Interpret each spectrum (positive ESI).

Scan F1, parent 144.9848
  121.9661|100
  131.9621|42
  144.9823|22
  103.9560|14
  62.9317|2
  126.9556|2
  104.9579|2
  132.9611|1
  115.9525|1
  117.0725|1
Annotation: Probably not a sample metabolite as such: chromium adduct ion, CrC2H7NO3+. This scan alone may not settle the call. Estimated probability 0.71. RT = 15.9 min

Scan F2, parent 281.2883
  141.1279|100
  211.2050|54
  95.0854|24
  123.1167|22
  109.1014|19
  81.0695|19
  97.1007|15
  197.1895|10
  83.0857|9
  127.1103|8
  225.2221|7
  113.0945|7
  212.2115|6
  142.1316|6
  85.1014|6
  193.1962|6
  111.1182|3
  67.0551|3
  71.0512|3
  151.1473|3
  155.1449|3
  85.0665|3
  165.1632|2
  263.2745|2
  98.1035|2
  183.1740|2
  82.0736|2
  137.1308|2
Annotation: Best ion formula, uncertain: C19H37O+. Estimated probability 0.89. RT = 16.1 min.
Annotated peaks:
  m/z 225.2221 C15H29O+ (loss of C4H8)
  m/z 211.2050 C14H27O+ (loss of C5H10)
  m/z 197.1895 C13H25O+ (loss of C6H12)
  m/z 193.1962 C14H25+ (loss of C5H12O)
  m/z 141.1279 C9H17O+
  m/z 123.1167 C9H15+
  m/z 109.1014 C8H13+
  m/z 97.1007 C7H13+
  m/z 95.0854 C7H11+
  m/z 85.1014 C6H13+
  m/z 83.0857 C6H11+
  m/z 81.0695 C6H9+
Ranked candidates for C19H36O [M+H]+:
  nonadec-7-en-9-one, CCCCCCC=CC(=O)CCCCCCCCCC: 0.30
  none of these: 0.70

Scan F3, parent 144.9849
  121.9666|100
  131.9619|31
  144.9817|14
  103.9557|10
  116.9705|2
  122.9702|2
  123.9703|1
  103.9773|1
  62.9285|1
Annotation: Probably not a sample metabolite as such: chromium adduct ion, CrC2H7NO3+. This scan alone may not settle the call. Estimated probability 0.83. RT = 16.0 min

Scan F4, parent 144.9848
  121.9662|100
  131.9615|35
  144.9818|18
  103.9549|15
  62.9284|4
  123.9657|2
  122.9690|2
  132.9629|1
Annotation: Probably not a sample metabolite as such: chromium adduct ion, CrC2H7NO3+. Estimated probability 0.86. RT = 16.2 min

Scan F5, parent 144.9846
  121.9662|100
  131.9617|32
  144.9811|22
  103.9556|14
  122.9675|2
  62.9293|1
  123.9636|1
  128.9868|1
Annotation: Probably not a sample metabolite as such: chromium adduct ion, CrC2H7NO3+. This scan alone may not settle the call. Estimated probability 0.84. RT = 16.2 min

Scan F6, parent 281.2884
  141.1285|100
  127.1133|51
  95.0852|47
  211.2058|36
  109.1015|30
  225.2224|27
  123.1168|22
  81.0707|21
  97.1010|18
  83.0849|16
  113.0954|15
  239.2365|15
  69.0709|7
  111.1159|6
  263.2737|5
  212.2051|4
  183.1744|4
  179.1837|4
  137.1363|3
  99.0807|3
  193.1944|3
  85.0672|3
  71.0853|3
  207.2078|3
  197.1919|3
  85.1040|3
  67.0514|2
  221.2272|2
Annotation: Best ion formula, uncertain: C19H37O+. Estimated probability 0.69. RT = 16.1 min.
Annotated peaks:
  m/z 263.2737 C19H35+ (loss of H2O)
  m/z 239.2365 C16H31O+ (loss of C3H6)
  m/z 225.2224 C15H29O+ (loss of C4H8)
  m/z 211.2058 C14H27O+ (loss of C5H10)
  m/z 141.1285 C9H17O+
  m/z 127.1133 C8H15O+
  m/z 123.1168 C9H15+
  m/z 113.0954 C7H13O+
  m/z 111.1159 C8H15+
  m/z 109.1015 C8H13+
  m/z 97.1010 C7H13+
  m/z 95.0852 C7H11+
  m/z 83.0849 C6H11+
  m/z 81.0707 C6H9+
  m/z 69.0709 C5H9+

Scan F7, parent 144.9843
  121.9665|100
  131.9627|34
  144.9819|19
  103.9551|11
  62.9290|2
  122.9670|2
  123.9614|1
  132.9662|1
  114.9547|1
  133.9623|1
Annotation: Probably not a sample metabolite as such: chromium adduct ion, CrC2H7NO3+. This scan alone may not settle the call. Estimated probability 0.84. RT = 16.0 min

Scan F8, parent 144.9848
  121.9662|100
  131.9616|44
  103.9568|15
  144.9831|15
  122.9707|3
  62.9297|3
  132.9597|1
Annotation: Probably not a sample metabolite as such: chromium adduct ion, CrC2H7NO3+. Estimated probability 0.86. RT = 16.2 min

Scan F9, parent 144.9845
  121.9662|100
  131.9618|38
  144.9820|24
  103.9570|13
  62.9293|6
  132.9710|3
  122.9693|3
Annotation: Probably not a sample metabolite as such: chromium adduct ion, CrC2H7NO3+. Estimated probability 0.86. RT = 16.1 min

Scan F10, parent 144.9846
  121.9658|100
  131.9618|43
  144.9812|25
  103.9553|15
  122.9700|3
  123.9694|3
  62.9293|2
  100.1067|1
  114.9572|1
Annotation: Probably not a sample metabolite as such: chromium adduct ion, CrC2H7NO3+. This scan alone may not settle the call. Estimated probability 0.84. RT = 16.2 min

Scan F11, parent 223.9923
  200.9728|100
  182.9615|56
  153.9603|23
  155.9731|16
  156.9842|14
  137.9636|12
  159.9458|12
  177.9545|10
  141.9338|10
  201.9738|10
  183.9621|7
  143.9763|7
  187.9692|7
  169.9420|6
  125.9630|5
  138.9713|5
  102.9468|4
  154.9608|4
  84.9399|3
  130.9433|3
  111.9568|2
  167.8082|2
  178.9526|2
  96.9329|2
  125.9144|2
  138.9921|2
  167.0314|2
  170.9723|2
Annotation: Reads as inorganic or metal-containing ion. Estimated probability 0.80. RT = 16.2 min

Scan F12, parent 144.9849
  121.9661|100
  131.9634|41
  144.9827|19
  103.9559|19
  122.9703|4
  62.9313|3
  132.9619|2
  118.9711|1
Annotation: Probably not a sample metabolite as such: chromium adduct ion, CrC2H7NO3+. Estimated probability 0.86. RT = 16.2 min

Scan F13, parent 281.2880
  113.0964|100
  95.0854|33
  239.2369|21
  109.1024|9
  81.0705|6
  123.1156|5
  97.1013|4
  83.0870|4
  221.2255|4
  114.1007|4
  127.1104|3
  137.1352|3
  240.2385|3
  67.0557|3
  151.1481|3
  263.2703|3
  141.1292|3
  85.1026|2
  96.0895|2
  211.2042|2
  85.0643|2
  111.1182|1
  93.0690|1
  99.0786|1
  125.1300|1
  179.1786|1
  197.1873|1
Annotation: Best ion formula, uncertain: C19H37O+. Estimated probability 0.74. RT = 16.1 min.
Annotated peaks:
  m/z 239.2369 C16H31O+ (loss of C3H6)
  m/z 113.0964 C7H13O+
  m/z 109.1024 C8H13+
  m/z 97.1013 C7H13+
  m/z 95.0854 C7H11+
  m/z 83.0870 C6H11+
  m/z 81.0705 C6H9+

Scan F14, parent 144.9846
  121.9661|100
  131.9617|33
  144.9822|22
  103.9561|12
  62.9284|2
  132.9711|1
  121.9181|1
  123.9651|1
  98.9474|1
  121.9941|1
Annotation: Probably not a sample metabolite as such: chromium adduct ion, CrC2H7NO3+. This scan alone may not settle the call. Estimated probability 0.84. RT = 16.2 min

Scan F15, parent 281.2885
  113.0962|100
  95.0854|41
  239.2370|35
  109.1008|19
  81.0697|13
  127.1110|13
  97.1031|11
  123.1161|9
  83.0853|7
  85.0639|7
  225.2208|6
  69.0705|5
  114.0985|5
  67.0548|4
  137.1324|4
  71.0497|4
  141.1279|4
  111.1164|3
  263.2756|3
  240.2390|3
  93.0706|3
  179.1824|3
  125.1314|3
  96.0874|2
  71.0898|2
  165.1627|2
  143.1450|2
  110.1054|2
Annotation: Best ion formula, uncertain: C19H37O+. Estimated probability 0.74. RT = 16.1 min.
Annotated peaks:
  m/z 239.2370 C16H31O+ (loss of C3H6)
  m/z 225.2208 C15H29O+ (loss of C4H8)
  m/z 127.1110 C8H15O+
  m/z 123.1161 C9H15+
  m/z 113.0962 C7H13O+
  m/z 109.1008 C8H13+
  m/z 95.0854 C7H11+
  m/z 85.0639 C5H9O+
  m/z 83.0853 C6H11+
  m/z 81.0697 C6H9+
  m/z 69.0705 C5H9+
  m/z 67.0548 C5H7+

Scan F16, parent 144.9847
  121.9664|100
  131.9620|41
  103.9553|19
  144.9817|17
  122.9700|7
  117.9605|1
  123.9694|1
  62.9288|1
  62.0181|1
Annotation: Probably not a sample metabolite as such: chromium adduct ion, CrC2H7NO3+. This scan alone may not settle the call. Estimated probability 0.84. RT = 16.1 min

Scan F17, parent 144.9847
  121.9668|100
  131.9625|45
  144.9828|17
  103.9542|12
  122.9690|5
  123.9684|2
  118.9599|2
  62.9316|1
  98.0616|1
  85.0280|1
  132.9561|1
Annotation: Probably not a sample metabolite as such: chromium adduct ion, CrC2H7NO3+. This scan alone may not settle the call. Estimated probability 0.84. RT = 16.0 min

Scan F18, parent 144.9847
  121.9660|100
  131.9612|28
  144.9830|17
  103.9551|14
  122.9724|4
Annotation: Probably not a sample metabolite as such: chromium adduct ion, CrC2H7NO3+. Estimated probability 0.86. RT = 16.3 min

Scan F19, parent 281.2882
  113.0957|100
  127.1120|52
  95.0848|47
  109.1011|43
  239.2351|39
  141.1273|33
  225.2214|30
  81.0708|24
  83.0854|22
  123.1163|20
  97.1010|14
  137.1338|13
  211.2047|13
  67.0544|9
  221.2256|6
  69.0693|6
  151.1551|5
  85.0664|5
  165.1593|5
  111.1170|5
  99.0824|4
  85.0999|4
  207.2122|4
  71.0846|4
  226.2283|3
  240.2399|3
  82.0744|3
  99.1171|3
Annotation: Best ion formula, uncertain: C19H37O+. Estimated probability 0.69. RT = 16.1 min.
Annotated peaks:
  m/z 225.2214 C15H29O+ (loss of C4H8)
  m/z 221.2256 C16H29+ (loss of C3H8O)
  m/z 211.2047 C14H27O+ (loss of C5H10)
  m/z 207.2122 C15H27+ (loss of C4H10O)
  m/z 141.1273 C9H17O+
  m/z 137.1338 C10H17+
  m/z 127.1120 C8H15O+
  m/z 123.1163 C9H15+
  m/z 113.0957 C7H13O+
  m/z 111.1170 C8H15+
  m/z 109.1011 C8H13+
  m/z 97.1010 C7H13+
  m/z 95.0848 C7H11+
  m/z 83.0854 C6H11+
  m/z 81.0708 C6H9+
  m/z 69.0693 C5H9+
  m/z 67.0544 C5H7+

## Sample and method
Instrument: Maxis II HD Bruker q-TOF
Preparation in this study: Natural product library plate 15 injected at 5 or 10 uL; Bruker Maxis II HD q-TOF, data-dependent MS/MS with varied filtering windows.
Material: NIH natural products library plate 15
Method: filtering window 2 Da
Data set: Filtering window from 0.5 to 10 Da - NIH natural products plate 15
